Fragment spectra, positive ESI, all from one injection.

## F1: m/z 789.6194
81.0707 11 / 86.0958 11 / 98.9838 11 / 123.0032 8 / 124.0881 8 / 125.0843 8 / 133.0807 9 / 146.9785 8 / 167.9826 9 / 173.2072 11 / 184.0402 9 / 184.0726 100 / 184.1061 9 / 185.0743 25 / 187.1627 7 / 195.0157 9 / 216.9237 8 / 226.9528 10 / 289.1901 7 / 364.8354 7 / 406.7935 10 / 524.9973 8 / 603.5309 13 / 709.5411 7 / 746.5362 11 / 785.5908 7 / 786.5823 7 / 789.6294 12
A weak lead: PC 36:1, C44H86NO8P, [M+H]+. What was isolated is the M+1 isotope of that ion. Estimated probability 0.52. Elutes at 12.4 min.

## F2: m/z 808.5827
81.0652 13 / 86.0962 14 [C5H12N+] / 87.0425 12 [C4H7O2+] / 105.1096 12 / 109.1026 12 / 146.9827 100 [C4H4O4P+] / 151.1159 12 / 157.0948 12 / 184.0720 80 / 185.0769 12 / 208.0025 13 / 218.9247 12 / 226.9534 16 / 259.0077 12 / 443.2536 14 / 448.0206 13 / 542.7247 12 / 603.5370 18 [C39H71O4+] / 604.5268 14 [C38H70NO4+] / 605.5448 20 / 625.5172 50 / 626.5228 14 / 628.5297 21 [C40H70NO4+] / 749.5127 38 [C43H74O8P+] / 750.5015 19 [C42H73NO8P+] / 751.5184 16 [C43H76O8P+] / 752.5243 16 [C42H75NO8P+] / 808.5832 59 [C46H83NO8P+ (precursor)]
Probably PC 38:5, C46H82NO8P, as [M+H]+. Estimated probability 0.74. Elutes at 12.5 min.

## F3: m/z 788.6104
67.8872 5 / 86.0984 5 / 99.1197 7 / 120.9651 9 / 124.0906 12 / 125.0013 8 / 132.0111 6 / 164.0027 7 / 183.9070 6 / 184.0727 100 / 184.1134 8 / 185.0761 14 / 195.0054 5 / 227.1257 5 [C12H19O4+] / 260.9503 6 / 304.2742 5 / 327.2264 5 [C15H36O5P+] / 349.9674 6 / 352.8964 5 / 370.3862 6 / 378.9046 6 / 385.9991 7 / 449.0037 6 / 473.2127 6 / 521.9969 7 / 613.5062 5 / 706.1257 5 / 786.6030 9
C44H87NO8P+; most likely C44H86NO8P as [M+H]+. No structure assigned. Class: Glycerophospholipids. Estimated probability 0.74. Elutes at 12.7 min.

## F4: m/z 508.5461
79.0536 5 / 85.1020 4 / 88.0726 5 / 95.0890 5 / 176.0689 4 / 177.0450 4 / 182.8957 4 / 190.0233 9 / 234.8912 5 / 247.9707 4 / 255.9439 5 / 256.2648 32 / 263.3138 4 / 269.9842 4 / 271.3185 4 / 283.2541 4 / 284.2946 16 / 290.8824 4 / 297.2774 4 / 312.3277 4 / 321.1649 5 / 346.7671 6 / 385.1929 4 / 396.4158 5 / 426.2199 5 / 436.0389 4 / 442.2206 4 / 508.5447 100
Ion formula probably C34H70NO+. Elutes at 12.8 min.

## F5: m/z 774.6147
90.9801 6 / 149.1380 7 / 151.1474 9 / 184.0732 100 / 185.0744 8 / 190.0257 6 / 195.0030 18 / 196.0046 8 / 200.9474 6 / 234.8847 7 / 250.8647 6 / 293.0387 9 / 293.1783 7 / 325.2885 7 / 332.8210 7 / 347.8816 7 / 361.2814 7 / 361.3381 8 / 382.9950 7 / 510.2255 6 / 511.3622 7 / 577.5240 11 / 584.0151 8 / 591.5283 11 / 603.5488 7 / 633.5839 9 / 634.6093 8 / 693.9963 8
Fragments with one fitting formula: 151.1474 C11H19+, 149.1380 C5H17N4O+. Elutes at 13.3 min.

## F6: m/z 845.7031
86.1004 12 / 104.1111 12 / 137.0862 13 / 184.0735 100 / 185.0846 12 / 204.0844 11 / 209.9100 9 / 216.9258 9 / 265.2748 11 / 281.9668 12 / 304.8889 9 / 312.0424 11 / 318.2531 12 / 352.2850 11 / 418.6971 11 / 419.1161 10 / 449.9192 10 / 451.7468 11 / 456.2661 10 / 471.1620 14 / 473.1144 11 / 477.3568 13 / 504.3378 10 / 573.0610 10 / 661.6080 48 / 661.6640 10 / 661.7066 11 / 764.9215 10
Ion formula probably C48H98N2O7P+. A better scan would help confirm this. Elutes at 13.3 min.

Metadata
MS platform: maXis
Run type: blank
Title: 3D WinCF Tubes
Repository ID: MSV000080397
